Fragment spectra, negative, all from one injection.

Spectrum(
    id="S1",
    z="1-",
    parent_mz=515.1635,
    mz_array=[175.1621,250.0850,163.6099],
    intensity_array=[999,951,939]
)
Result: Ion formula C20H27N4O12-; adduct and structure open. Another ion of the same compound would help confirm this. Some main peaks are unassigned, so the spectrum may be mixed. Elutes at 705 s. Collision energy 77.

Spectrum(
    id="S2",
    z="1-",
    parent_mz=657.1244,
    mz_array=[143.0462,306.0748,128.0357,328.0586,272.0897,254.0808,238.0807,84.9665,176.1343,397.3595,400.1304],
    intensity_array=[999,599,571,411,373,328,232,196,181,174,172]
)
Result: Formula: undetermined. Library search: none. Elutes at 676 s. Collision energy 77.

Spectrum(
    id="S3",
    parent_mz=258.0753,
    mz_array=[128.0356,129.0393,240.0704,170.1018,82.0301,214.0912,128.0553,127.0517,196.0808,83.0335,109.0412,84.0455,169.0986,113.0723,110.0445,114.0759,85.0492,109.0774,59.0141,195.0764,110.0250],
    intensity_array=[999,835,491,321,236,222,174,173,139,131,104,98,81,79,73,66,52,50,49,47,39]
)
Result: Formula: undetermined. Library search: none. The spectrum may be mixed. Elutes at 706 s. Collision energy 77.

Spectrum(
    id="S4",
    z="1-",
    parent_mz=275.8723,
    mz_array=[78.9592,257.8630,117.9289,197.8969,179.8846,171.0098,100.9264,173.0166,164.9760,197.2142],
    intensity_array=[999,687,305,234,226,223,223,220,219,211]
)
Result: Likely inorganic or metal-containing ion. Elutes at 763 s. Collision energy 77.

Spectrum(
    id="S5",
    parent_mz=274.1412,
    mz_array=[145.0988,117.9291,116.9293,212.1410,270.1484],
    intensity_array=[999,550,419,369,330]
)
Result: [M-H]- of C11H21N3O5; a weak lead is NC(CCCCNC(=O)CCC(N)C(=O)O)C(=O)O or something close to it. Likely class: Carboxylic acids and derivatives. Elutes at 805 s. Collision energy 77.
Structure candidates for C11H21N3O5 [M-H]-, most likely first: NC(CCCCNC(=O)CCC(N)C(=O)O)C(=O)O 0.40; gamma-Glutamyllysine, NCCCCC(NC(=O)CCC(N)C(=O)O)C(=O)O 0.06; not listed 0.54
Fragment ions: m/z 145.0988 C6H13N2O2-; m/z 212.1410 C10H18N3O2- loss of CH2O3

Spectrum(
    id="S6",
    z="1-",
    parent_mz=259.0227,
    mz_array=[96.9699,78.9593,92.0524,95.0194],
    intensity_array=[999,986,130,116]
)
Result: C6H12O9P-; most likely C6H13O9P as [M-H]-. No structure assigned. Elutes at 811 s. Collision energy 77.
Fragment ions: m/z 78.9593 O3P-; m/z 96.9699 H2O4P-

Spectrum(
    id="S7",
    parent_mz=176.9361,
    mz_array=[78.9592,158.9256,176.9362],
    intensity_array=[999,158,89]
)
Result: Likely inorganic or metal-containing ion. A better scan would help confirm this. Elutes at 751 s. Collision energy 77.

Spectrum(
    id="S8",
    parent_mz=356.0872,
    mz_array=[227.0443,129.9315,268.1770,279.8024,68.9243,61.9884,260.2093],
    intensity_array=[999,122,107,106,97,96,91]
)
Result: Precursor loses C5H7NO3 to 227.0443. Ranked ion formulas (unconfirmed): C10H19N3O9P-, score 0.24. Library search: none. Elutes at 833 s. Collision energy 77.

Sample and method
Source: Escherichia coli
Mass spectrometer: Thermo Orbitrap Exploris 240
Preparation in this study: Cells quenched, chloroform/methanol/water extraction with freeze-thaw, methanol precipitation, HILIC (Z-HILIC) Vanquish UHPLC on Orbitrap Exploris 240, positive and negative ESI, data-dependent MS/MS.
Material: bacterial cell pellet
Time: 4 h
Treatment: untreated growth control
Strain: clinical isolate
Data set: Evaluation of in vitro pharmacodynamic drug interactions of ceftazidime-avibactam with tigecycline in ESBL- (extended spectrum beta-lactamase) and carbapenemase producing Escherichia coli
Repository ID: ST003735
